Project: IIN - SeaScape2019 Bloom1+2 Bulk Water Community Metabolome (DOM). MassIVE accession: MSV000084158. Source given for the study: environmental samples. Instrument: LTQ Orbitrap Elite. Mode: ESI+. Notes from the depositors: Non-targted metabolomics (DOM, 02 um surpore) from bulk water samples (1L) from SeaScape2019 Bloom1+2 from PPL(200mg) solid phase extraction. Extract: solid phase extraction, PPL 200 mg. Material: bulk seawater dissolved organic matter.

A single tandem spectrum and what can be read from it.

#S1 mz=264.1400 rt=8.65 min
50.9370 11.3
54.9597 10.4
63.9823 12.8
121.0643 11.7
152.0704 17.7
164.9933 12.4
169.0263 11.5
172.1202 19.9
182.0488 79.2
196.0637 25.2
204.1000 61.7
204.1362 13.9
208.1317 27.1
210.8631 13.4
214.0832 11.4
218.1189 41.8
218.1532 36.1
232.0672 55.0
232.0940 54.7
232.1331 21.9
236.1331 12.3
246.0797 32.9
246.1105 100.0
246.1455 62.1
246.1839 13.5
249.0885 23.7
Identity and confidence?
Small ions: 121.0643 C8H9O+.
